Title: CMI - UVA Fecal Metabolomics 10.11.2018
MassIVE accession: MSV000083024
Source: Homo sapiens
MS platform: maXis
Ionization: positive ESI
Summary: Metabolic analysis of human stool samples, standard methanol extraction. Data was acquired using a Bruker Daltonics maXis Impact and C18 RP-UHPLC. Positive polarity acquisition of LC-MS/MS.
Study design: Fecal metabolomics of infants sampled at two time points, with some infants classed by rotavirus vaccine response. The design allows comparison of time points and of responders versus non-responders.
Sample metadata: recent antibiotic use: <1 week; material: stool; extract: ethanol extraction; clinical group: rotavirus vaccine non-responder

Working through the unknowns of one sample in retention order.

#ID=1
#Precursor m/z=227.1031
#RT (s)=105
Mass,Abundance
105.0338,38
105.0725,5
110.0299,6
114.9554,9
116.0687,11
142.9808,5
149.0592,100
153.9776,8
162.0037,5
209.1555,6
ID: Ion formula probably C10H15N2O4+.

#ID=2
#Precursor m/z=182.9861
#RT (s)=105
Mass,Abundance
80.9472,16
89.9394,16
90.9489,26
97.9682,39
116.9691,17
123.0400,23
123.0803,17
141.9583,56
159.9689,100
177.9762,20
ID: Likely inorganic or metal-containing ion. A better scan would help confirm this. (p = 0.78)

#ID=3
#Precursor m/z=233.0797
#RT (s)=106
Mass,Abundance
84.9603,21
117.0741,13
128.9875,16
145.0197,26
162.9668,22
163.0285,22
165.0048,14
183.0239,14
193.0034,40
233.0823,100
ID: No confident match or formula.

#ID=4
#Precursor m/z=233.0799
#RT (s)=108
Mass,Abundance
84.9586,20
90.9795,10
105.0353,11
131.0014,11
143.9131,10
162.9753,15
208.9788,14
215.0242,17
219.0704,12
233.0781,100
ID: Ion formula C11H14NaO4+; adduct and structure open. This ion alone may not settle the call. Much of the strong signal is not assigned to this ion.

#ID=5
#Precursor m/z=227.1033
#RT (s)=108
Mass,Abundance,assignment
95.0830,6,
105.0324,31,
114.9582,7,
139.0484,6,
149.0607,100,C9H9O2+ loss of CH6N2O2
150.0643,9,
187.0280,6,
199.0253,7,
211.0960,19,
227.1045,8,precursor
ID: Ion formula probably C10H15N2O4+. (p = 0.85).
Ranked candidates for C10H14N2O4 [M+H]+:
  0.10 Carbidopa, CC(Cc1ccc(O)c(O)c1)(NN)C(=O)O
  0.90 not listed

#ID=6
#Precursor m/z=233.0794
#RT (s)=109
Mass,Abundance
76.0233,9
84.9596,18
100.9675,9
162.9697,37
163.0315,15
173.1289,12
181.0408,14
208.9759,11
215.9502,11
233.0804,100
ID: Ion formula C11H14NaO4+; adduct and structure open. This ion alone may not settle the call. Much of the strong signal is not assigned to this ion.

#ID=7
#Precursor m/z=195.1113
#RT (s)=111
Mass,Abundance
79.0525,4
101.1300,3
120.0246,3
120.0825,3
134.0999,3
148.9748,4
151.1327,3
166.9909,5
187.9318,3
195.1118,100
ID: Ion formula C8H16N2NaO2+; adduct and structure open. This ion alone may not settle the call.

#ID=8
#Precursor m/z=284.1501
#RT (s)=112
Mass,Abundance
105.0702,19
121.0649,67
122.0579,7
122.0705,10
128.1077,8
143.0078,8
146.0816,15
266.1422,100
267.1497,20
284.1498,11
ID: Ion formula probably C14H22NO5+.

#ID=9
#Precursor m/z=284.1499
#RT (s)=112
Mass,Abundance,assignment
105.0712,14,C8H9+
107.0476,10,
121.0644,98,C8H9O+
122.0705,14,
146.0821,12,C6H12NO3+
151.1458,10,
153.1108,8,
157.0830,8,
266.1408,100,C14H20NO4+ loss of H2O
267.1458,13,
ID: Ion formula probably C14H22NO5+. (p = 0.55)

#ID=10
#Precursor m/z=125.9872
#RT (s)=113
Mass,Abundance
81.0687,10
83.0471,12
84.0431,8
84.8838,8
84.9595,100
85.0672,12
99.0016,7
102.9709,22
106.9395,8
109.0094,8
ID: Likely inorganic or metal-containing ion. A better scan would help confirm this. (p = 0.60)

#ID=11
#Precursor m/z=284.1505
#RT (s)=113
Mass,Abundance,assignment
93.0687,16,
103.0541,14,C8H7+
105.0713,14,C8H9+
116.9668,11,
121.0645,83,C8H9O+
122.0669,18,
146.0840,16,
266.1406,100,C14H20NO4+ loss of H2O
267.1406,22,
284.1483,19,precursor
ID: Tentatively 3,4,5,6-tetrahydroxy-2-(2-phenylethylamino)hexanal, O=CC(NCCc1ccccc1)C(O)C(O)C(O)CO or a related isomer (C14H21NO5, [M+H]+). A better scan would help confirm this. (p = 0.69).
Ranked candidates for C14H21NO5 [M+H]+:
  0.42 3,4,5,6-tetrahydroxy-2-(2-phenylethylamino)hexanal, O=CC(NCCc1ccccc1)C(O)C(O)C(O)CO
  0.58 not listed

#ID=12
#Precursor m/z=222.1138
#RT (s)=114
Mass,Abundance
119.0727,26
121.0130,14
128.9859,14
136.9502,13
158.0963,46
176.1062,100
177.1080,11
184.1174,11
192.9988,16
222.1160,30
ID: Likely formula C12H15NO3 ([M+H]+, ion C12H16NO3+).

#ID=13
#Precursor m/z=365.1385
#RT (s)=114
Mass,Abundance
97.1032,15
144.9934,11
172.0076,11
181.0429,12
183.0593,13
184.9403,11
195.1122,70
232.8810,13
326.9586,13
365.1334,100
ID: Unassigned.

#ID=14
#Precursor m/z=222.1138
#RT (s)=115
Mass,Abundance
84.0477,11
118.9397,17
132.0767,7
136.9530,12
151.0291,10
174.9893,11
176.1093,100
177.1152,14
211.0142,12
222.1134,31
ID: Ion formula probably C12H16NO3+.

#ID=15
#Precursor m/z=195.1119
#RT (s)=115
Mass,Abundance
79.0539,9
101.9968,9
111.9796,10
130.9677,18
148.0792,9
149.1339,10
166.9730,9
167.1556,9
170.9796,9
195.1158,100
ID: Fragments with one fitting formula: 79.0539 C6H7+.

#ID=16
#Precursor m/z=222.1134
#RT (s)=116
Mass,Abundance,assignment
118.0651,6,C8H8N+
118.9436,9,
119.0739,18,C8H9N+•
136.9522,5,
149.0129,5,
158.0990,19,
159.9730,5,
176.1081,100,C11H14NO+ loss of CH2O2
177.1102,17,
222.1163,19,
ID: Likely formula C12H15NO3 ([M+H]+, ion C12H16NO3+). Class: Carboxylic acids and derivatives. A better scan would help confirm this. (p = 0.92).
Ranked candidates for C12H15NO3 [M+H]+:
  0.15 2-(2-oxopropylamino)-3-phenylpropanoic acid, CC(=O)CNC(Cc1ccccc1)C(=O)O
  0.85 not listed

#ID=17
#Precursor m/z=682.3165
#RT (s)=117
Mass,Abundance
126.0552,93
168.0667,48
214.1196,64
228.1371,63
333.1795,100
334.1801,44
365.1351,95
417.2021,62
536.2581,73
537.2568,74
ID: Mass differences fit C6H10O4 to 536.2581. Fragments with one fitting formula: 168.0667 C8H10NO3+.

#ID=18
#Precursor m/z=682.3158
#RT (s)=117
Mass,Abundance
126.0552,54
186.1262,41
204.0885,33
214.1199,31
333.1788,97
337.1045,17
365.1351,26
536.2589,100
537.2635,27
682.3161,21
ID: Mass differences fit C6H10O4 to 536.2589.

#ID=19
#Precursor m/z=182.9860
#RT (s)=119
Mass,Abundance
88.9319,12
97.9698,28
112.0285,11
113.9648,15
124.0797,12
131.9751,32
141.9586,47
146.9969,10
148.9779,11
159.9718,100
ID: Likely inorganic or metal-containing ion. (p = 0.65)

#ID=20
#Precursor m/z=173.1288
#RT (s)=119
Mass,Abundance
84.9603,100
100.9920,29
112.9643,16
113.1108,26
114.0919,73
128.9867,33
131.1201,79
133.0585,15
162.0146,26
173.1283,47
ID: Likely formula C8H16N2O2 ([M+H]+, ion C8H17N2O2+). Much of the strong signal is not assigned to this ion.

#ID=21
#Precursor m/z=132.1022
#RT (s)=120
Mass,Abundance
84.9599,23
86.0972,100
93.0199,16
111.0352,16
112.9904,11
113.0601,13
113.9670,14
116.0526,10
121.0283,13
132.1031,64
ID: Ion formula C6H14NO2+; adduct and structure open. A better scan would help confirm this.

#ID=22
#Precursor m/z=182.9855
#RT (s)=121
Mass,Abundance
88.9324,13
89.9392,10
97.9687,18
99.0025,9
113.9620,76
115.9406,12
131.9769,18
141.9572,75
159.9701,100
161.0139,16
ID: Likely inorganic or metal-containing ion. (p = 0.65)

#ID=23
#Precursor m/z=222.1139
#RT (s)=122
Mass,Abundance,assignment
86.0629,4,
119.0730,14,C8H9N+•
136.9555,7,
158.0959,6,
176.1085,100,C11H14NO+ loss of CH2O2
177.0095,5,
177.1111,11,
179.0060,4,
193.0030,9,
222.1166,16,
ID: Likely formula C12H15NO3 ([M+H]+, ion C12H16NO3+). Class: Carboxylic acids and derivatives. A better scan would help confirm this. (p = 0.90).
Ranked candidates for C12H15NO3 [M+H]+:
  0.15 2-(2-oxopropylamino)-3-phenylpropanoic acid, CC(=O)CNC(Cc1ccccc1)C(=O)O
  0.85 not listed

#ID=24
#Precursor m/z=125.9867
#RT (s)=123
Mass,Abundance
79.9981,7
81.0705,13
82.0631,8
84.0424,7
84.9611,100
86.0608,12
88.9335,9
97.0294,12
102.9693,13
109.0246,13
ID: Reads as calcium adduct ion (CaC3H4NO2+). (p = 0.65)

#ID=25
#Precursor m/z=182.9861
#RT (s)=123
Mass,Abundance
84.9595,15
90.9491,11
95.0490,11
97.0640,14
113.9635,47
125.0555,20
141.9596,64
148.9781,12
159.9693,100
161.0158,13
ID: Likely inorganic or metal-containing ion. (p = 0.65)

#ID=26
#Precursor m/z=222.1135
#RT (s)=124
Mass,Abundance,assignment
84.9606,6,
91.0557,5,
118.9415,8,
119.0731,9,
146.9965,7,
158.0976,14,C11H12N+ loss of CH2O2 + H2O
176.1079,100,C11H14NO+ loss of CH2O2
177.1111,7,
192.9968,8,
222.1113,10,precursor
ID: Likely formula C12H15NO3 ([M+H]+, ion C12H16NO3+). Class: Carboxylic acids and derivatives. A better scan would help confirm this. (p = 0.92).
Ranked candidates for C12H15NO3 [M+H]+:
  0.15 2-(2-oxopropylamino)-3-phenylpropanoic acid, CC(=O)CNC(Cc1ccccc1)C(=O)O
  0.85 not listed

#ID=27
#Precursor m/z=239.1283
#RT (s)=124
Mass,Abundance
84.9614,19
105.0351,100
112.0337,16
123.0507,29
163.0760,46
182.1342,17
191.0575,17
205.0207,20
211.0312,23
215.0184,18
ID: Ion formula C13H19O4+; adduct and structure open. A better scan would help confirm this. Much of the strong signal is not assigned to this ion.

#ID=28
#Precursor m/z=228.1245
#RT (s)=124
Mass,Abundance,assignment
77.0382,10,C6H5+
84.0442,18,C4H6NO+
105.0349,49,C7H5O+
116.0684,34,
121.0655,10,C8H9O+
122.0017,10,
149.0596,100,C9H9O2+ loss of C2H9NO2
150.0643,15,
161.0137,22,
167.0786,10,
ID: Ion formula probably C11H18NO4+. (p = 0.78)

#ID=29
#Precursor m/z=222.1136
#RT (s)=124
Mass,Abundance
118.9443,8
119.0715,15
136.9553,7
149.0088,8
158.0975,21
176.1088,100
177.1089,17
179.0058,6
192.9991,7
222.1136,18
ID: Ion formula C12H16NO3+; adduct and structure open. A better scan would help confirm this.

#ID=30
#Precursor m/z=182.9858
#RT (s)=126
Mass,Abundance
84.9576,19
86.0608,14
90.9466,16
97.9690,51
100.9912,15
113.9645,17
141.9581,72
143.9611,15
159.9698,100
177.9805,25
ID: Likely inorganic or metal-containing ion. (p = 0.65)

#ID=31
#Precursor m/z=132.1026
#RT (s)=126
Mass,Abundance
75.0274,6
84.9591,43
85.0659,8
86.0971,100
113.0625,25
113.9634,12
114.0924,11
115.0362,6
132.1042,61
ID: Mass differences fit H2O to 114.0924, CH2O2 to 86.0971. Fragments with one fitting formula: 114.0924 C6H12NO+, 86.0971 C5H12N+, 85.0659 C5H9O+. Possible markers: 86.0971 (leucine or isoleucine immonium).

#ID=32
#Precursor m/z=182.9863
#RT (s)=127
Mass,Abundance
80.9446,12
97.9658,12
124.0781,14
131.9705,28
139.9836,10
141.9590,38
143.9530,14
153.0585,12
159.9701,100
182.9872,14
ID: Likely inorganic or metal-containing ion. (p = 0.65)

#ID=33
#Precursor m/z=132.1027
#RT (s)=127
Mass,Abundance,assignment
75.0254,5,
84.9605,11,
86.0972,100,C5H12N+ loss of CH2O2
87.0980,5,
113.9609,5,
132.1029,27,precursor
ID: Tentatively Leucine, CC(C)CC(N)C(=O)O or a related isomer (C6H13NO2, [M+H]+). Class: Carboxylic acids and derivatives. (p = 0.61).
Ranked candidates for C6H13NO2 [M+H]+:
  0.61 Leucine, CC(C)CC(N)C(=O)O
  0.07 Isoleucine, CCC(C)C(N)C(=O)O
  0.32 not listed

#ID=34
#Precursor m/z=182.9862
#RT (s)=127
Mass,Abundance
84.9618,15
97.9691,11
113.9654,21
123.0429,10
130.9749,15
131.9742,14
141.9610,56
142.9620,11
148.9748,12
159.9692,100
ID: Likely inorganic or metal-containing ion. A better scan would help confirm this. (p = 0.78)
